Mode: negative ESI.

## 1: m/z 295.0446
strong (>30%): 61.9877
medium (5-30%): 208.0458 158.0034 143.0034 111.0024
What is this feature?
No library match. Formula candidates: C10H11F3N2O3P-, score 0.21. The spectrum may be mixed. RT 2.1 min. Energy setting: 30.

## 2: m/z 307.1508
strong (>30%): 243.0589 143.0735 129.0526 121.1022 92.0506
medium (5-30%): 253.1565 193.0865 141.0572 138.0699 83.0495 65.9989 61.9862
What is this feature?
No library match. No formula scored well. The spectrum may be mixed. RT 2.1 min. Energy setting: 30.

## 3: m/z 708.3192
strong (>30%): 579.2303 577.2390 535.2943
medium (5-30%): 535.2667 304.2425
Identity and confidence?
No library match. Formula candidates: C42H46NO9-, score 0.31; C35H50NO14-, score 0.11. The spectrum may be mixed. RT 2.1 min. Energy setting: 30.

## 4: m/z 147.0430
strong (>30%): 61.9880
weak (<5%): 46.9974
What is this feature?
Best ion formula, uncertain: C9H7O2-. This scan alone may not settle the call. Some main peaks are unassigned, so the spectrum may be mixed. RT 2.2 min. Energy setting: 30.

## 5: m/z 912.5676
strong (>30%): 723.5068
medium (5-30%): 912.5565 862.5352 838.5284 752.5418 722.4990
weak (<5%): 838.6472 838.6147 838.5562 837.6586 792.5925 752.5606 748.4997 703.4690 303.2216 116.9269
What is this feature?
Best ion formula, uncertain: C50H84NNaO10P-. Another ion of the same compound would help confirm this. Estimated probability 0.72. RT 2.2 min. Energy setting: 30.

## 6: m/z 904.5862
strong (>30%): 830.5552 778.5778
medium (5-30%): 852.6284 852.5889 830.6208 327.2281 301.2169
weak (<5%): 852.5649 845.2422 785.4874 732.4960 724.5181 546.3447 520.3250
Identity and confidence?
Best ion formula, uncertain: C48H88ClNO10P-. Another ion of the same compound would help confirm this. RT 2.3 min. Energy setting: 30.

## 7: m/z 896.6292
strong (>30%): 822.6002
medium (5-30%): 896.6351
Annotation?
Best ion formula, uncertain: C50H91NO10P-. Class: Glycerophospholipids. Estimated probability 0.90. RT 2.3 min. Energy setting: 30.

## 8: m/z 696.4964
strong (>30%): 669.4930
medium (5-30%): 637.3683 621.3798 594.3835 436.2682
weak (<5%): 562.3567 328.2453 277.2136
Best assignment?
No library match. Formula candidates: C39H70NO9-, score 0.10. RT 2.3 min. Energy setting: 30.

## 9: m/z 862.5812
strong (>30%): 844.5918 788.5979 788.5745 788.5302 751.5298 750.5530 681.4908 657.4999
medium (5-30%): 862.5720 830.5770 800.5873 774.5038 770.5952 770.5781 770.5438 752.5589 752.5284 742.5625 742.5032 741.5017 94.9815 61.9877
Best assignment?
Best ion formula, uncertain: C46H86ClNO9P-. Another ion of the same compound would help confirm this. RT 2.3 min. Energy setting: 30.

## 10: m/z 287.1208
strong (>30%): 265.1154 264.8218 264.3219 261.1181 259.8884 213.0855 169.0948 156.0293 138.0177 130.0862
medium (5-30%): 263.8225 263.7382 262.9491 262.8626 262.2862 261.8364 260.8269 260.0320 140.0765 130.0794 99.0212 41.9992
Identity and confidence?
Best ion formula, uncertain: C12H19N2O6-. This scan alone may not settle the call. Some main peaks are unassigned, so the spectrum may be mixed. RT 2.3 min. Energy setting: 30.

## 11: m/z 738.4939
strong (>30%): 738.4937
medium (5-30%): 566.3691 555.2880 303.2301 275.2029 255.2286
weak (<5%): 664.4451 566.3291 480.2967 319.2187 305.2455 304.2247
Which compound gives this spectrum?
Tentatively the lipid PE 36:5 (C41H72NO8P, [M-H]-). The selected precursor is its M+2 isotope peak. Estimated probability 0.55. The spectrum may be mixed. RT 2.3 min. Energy setting: 30.

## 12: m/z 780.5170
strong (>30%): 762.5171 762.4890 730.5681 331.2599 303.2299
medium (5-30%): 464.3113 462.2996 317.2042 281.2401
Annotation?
Tentatively the lipid PS O-37:5 (C43H76NO9P, [M-H]-). Estimated probability 0.63. RT 2.3 min. Energy setting: 30.
Assigned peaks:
- 303.2299 = C20H31O2-
- 331.2599 = C22H35O2-
- 462.2996 = C23H45NO6P-
- 464.3113 = C23H47NO6P-

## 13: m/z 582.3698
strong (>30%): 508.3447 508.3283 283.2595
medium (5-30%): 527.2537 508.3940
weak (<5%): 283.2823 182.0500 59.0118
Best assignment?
Best ion formula, uncertain: C28H57NO9P-. This scan alone may not settle the call. Some main peaks are unassigned, so the spectrum may be mixed. RT 2.3 min. Energy setting: 30.

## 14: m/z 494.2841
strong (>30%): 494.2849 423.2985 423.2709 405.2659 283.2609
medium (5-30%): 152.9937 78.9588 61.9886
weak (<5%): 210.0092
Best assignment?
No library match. Formula candidates: C23H45NO8P-, score 0.23. The spectrum may be mixed. RT 2.4 min. Energy setting: 30.

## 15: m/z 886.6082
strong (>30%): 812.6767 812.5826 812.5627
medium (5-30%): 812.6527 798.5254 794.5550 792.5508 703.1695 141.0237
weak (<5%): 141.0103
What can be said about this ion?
Best ion formula, uncertain: C48H89NO11P-. Another ion of the same compound would help confirm this. RT 2.4 min. Energy setting: 30.

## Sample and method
Mass spectrometer: ABI Sciex 6600 TripleTOF
Study design: Two symbiotic corals, the stony coral Galaxea fascicularis and the soft coral Clavularia inflata, were exposed to acute heat stress (33 °C for 72 h) or kept at 27 °C. Whole holobiont metabolomes were compared to identify lineage-specific thermal responses.
Run type: pooled QC
Method: HILIC, negative mode
Sample metadata: material: Holobiont; sample source: holobiont; chromatography: HILIC; ACQUITY UPLC BEH Amide (100 x 2.1mm,1.7um)
Data set: Lineage-Specific Thermal Tolerance Mechanisms in Stony and Soft Corals: Insights from Photophysiology and Metabolomics
Repository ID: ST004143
